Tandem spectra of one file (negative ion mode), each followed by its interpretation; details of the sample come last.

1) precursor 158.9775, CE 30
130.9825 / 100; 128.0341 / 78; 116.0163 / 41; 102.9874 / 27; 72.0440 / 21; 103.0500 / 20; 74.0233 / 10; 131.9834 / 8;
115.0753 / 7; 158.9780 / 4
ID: Mass differences fit CO to 130.9825. No confident formula. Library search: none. The spectrum may be mixed. Retention 115 s.

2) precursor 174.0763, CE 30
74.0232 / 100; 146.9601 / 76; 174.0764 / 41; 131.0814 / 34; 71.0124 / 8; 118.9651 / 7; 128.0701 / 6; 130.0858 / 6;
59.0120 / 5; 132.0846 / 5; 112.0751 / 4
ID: Composition C7H12NO4-; not identified further. Retention 116 s.

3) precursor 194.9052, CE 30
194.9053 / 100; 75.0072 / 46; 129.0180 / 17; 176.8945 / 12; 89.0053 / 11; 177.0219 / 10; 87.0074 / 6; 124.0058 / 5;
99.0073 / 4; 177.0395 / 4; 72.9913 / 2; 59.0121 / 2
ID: No confident formula. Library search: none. The spectrum may be mixed. Retention 116 s.

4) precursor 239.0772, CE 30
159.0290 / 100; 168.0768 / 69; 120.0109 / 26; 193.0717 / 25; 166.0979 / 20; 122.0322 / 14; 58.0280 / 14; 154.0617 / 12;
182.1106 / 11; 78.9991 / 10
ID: Mass differences fit CH2O2 to 193.0717. Tentative formulas, best first: C9H11N4O4-, score 0.79. Assuming C9H11N4O4-: main product ions: 193.0717 C8H9N4O2-, 168.0768 C7H10N3O2-, 154.0617 C6H8N3O2-. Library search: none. Retention 116 s.

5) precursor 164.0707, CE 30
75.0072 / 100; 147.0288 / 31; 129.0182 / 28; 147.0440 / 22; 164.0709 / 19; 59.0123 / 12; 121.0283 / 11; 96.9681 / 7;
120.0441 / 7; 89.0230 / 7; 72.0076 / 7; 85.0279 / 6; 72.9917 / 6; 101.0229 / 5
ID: Composition C9H10NO2-; not identified further. Much of the strong signal is not assigned to this ion. Retention 117 s.

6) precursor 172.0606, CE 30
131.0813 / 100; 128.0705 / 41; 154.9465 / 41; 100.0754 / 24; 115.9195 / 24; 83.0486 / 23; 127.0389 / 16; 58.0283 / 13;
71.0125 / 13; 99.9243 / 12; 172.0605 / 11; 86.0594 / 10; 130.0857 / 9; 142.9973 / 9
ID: Composition C7H10NO4-; not identified further. This ion alone may not settle the call. Much of the strong signal is not assigned to this ion. Retention 117 s.

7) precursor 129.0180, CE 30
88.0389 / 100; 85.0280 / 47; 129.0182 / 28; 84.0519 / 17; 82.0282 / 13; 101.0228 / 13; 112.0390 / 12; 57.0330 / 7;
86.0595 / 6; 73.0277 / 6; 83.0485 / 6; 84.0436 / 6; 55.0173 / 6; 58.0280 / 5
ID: Likely formula C5H6O4 ([M-H]-, ion C5H5O4-). The spectrum may be mixed. Retention 117 s.

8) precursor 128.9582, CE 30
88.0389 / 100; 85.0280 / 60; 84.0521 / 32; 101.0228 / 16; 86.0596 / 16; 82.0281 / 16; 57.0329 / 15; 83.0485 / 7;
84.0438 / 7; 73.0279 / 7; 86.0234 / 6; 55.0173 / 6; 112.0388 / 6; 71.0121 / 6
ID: No confident formula. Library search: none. The spectrum may be mixed. Retention 117 s.

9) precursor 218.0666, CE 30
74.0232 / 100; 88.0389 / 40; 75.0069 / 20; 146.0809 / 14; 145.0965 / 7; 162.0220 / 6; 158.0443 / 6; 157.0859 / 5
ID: Tentative formulas, best first: C8H12NO6-, score 0.81. Assuming C8H12NO6-: assigned ions: 158.0443 C6H8NO4-, 146.0809 C6H12NO3-, 88.0389 C3H6NO2-, 75.0069 C2H3O3-, 74.0232 C2H4NO2-. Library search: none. Retention 118 s.

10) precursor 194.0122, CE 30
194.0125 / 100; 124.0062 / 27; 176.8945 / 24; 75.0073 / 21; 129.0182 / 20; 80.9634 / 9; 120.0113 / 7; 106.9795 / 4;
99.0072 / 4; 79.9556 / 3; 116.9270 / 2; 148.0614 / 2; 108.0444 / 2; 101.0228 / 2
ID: By mass alone: 75.0073 C2H3O3-. No confident formula. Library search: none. The spectrum may be mixed. Retention 118 s.

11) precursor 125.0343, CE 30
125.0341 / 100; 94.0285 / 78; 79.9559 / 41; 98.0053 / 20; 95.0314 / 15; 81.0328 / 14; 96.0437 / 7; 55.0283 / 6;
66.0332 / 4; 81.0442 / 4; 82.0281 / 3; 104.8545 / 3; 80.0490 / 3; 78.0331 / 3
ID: Tentative composition C5H5N2O2-. Retention 119 s.

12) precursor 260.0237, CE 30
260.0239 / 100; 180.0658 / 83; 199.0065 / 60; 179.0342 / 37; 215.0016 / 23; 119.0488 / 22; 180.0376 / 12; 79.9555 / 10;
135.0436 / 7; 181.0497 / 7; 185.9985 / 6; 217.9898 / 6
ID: Mass differences fit CH3NO to 215.0016, SO3 to 180.0658. Tentative formulas, best first: C9H10NO6S-, score 0.51. If right, neutral C9H11NO6S, [M-H]-. Assuming C9H10NO6S-: main product ions: 215.0016 C8H7O5S-, 199.0065 C8H7O4S-, 181.0497 C9H9O4-, 180.0658 C9H10NO3-, 179.0342 C9H7O4-, 135.0436 C8H7O2-, 119.0488 C8H7O-. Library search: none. Retention 120 s.

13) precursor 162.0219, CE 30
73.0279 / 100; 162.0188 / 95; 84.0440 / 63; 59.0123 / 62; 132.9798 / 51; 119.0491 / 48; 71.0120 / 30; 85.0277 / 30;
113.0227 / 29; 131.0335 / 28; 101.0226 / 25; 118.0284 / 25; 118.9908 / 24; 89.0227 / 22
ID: By mass alone: 89.0227 C3H5O3-, 73.0279 C3H5O2-, 71.0120 C3H3O2-, 59.0123 C2H3O2-. No confident formula. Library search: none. Retention 120 s.

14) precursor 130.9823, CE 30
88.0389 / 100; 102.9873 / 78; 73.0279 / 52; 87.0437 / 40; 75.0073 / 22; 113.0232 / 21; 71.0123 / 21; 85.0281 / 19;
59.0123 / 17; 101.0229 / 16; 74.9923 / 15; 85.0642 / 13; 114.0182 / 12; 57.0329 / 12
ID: Mass differences fit CO to 102.9873. No confident formula. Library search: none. The spectrum may be mixed. Retention 120 s.

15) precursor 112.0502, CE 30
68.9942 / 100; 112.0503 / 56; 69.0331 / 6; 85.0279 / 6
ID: Tentative composition C4H6N3O-. The spectrum may be mixed. Retention 120 s.

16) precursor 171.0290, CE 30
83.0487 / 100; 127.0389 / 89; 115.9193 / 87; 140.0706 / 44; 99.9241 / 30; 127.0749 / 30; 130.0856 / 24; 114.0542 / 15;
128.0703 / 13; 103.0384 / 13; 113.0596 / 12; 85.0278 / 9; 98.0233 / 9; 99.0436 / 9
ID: Mass differences fit CO2 to 127.0389. No confident formula. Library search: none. The spectrum may be mixed. Retention 120 s.

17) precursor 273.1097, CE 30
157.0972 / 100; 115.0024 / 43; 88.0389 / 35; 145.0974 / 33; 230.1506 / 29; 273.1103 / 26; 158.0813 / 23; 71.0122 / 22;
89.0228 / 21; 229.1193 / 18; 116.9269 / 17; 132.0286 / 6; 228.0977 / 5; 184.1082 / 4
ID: Likely formula C11H18N2O6 ([M-H]-, ion C11H17N2O6-). This scan alone may not settle the call. Estimated probability 0.88. Retention 121 s.
Annotated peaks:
- 229.1193: C10H17N2O4- loss of CO2
- 158.0813: C7H12NO3- loss of C4H5NO3
- 157.0972: C7H13N2O2- loss of C4H4O4
- 145.0974: C6H13N2O2- loss of C5H4O4
- 132.0286: C4H6NO4- loss of C7H11NO2
- 115.0024: C4H3O4- loss of C7H14N2O2
- 89.0228: C3H5O3- loss of C8H12N2O3
- 88.0389: C3H6NO2- loss of C8H11NO4
- 71.0122: C3H3O2-

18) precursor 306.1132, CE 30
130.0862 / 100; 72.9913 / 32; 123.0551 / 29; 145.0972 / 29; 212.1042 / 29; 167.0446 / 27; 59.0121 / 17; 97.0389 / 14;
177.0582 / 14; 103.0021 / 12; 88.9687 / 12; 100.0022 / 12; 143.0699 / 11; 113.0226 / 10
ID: By mass alone: 103.0021 C3H3O4-, 100.0022 C3H2NO3-, 72.9913 C2HO3-, 59.0121 C2H3O2-. Tentative formulas, best first: C11H20N3O5S-, score 0.11. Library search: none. Retention 121 s.

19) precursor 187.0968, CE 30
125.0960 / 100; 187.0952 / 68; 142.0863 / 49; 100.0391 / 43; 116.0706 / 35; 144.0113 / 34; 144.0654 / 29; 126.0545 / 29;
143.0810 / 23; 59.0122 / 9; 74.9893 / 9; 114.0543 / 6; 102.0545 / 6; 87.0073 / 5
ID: Tentatively Azelaic acid, O=C(O)CCCCCCCC(=O)O (C9H16O4, [M-H]-). Much of the strong signal is not assigned to this ion. Retention 122 s.

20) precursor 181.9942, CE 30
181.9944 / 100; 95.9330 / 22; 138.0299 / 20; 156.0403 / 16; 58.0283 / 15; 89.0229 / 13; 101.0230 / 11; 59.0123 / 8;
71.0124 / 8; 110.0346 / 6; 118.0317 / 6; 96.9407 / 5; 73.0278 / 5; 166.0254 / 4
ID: Tentatively O=S(O)(=S)N1CCOCC1 (C4H9NO3S2, [M-H]-). Estimated probability 0.54. Retention 122 s.
Annotated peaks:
- 181.9944: C4H8NO3S2- precursor
- 118.0317: C4H8NOS- loss of O2S
- 101.0230: C4H5O3- loss of H3NS2
- 96.9407: HO2S2- loss of C4H7NO
- 89.0229: C3H5O3- loss of CH3NS2
- 73.0278: C3H5O2- loss of CH3NOS2
- 71.0124: C3H3O2- loss of CH5NOS2
- 59.0123: C2H3O2- loss of C2H5NOS2
- 58.0283: C2H4NO- loss of C2H4O2S2
Chance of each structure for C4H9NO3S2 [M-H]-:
- 0.54 O=S(O)(=S)N1CCOCC1
- 0.46 other

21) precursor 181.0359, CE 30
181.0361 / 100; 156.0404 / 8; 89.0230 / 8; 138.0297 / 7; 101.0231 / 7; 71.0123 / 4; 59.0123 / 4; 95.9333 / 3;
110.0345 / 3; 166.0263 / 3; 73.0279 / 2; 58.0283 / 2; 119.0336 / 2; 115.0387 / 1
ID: Composition C6H5N4O3-; not identified further. Retention 122 s.

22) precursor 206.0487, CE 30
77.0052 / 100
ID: Mass differences fit C5H7NO3 to 77.0052. No confident formula. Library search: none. Retention 123 s.

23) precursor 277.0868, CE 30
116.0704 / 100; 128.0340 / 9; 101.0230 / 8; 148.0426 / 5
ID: By mass alone: 116.0704 C5H10NO2-. Tentative formulas, best first: C10H17N2O5S-, score 0.24. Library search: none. Retention 123 s.

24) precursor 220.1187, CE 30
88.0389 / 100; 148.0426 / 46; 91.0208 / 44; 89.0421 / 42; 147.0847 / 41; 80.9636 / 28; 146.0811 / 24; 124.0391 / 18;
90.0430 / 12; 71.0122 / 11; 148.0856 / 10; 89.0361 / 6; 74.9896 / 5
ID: Tentative composition C9H18NO5-. Much of the strong signal is not assigned to this ion. The spectrum may be mixed. Retention 123 s.

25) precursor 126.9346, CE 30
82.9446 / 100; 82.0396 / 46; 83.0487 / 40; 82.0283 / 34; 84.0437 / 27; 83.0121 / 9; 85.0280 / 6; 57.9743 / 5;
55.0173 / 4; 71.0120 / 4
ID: [M-H]- of C2H2Cl2O2, probably Dichloroacetic acid, O=C(O)C(Cl)Cl. Retention 124 s.

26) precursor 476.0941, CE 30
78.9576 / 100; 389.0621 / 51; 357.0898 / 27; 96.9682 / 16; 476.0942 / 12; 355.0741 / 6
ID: Likely inorganic or metal-containing ion. Estimated probability 0.80. Retention 125 s.

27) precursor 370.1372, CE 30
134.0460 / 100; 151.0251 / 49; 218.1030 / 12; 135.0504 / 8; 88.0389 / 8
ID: By mass alone: 88.0389 C3H6NO2-. No confident formula. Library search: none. Retention 125 s.

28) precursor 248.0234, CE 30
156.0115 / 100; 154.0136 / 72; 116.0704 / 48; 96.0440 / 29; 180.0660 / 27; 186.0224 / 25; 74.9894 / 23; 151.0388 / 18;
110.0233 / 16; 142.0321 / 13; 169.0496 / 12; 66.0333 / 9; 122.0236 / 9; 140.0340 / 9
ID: Tentative formulas, best first: C8H10NO6S-, score 0.73. If right, neutral C8H11NO6S, [M-H]-. Assuming C8H10NO6S-: main product ions: 186.0224 C7H8NO3S-, 169.0496 C8H9O4-, 156.0115 C6H6NO2S-, 154.0136 C6H4NO4-, 151.0388 C8H7O3-, 142.0321 C6H8NOS-, 140.0340 C6H6NO3-, 122.0236 C6H4NO2-, 116.0704 C5H10NO2-, 110.0233 C5H4NO2-, 96.0440 C5H6NO-, 74.9894 C2H3OS-, 66.0333 C4H4N-. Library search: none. Retention 125 s.

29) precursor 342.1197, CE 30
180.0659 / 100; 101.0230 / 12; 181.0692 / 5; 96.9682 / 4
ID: Likely formula C15H21NO8 ([M-H]-, ion C15H20NO8-). Estimated probability 0.88. Retention 126 s.
Annotated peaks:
- 180.0659: C9H10NO3- loss of C6H10O5
- 101.0230: C4H5O3-
Chance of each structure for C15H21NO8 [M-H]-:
- 0.06 beta-Glucopyranosyl-O-tyrosine, NC(Cc1ccc(OC2OC(CO)C(O)C(O)C2O)cc1)C(=O)O
- 0.05 NC(Cc1ccc(O)cc1)C(=O)OCC1(O)OC(CO)C(O)C1O
- 0.89 other

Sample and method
Organism: Mus musculus
Instrument: Thermo Q Exactive Orbitrap
Study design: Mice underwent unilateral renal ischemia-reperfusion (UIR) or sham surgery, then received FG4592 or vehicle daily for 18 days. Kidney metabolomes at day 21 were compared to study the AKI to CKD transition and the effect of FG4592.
Preparation in this study: 20 mg kidney homogenized in cold methanol with 2-chlorophenylalanine, filtered; HSS T3 reversed-phase UPLC, Q Exactive Orbitrap, positive and negative modes.
Treatment: unilateral ischemia-reperfusion (UIR)
Strain: C57BL/6
Material: kidney
Time: day 21 after surgery
Method: negative mode
Project: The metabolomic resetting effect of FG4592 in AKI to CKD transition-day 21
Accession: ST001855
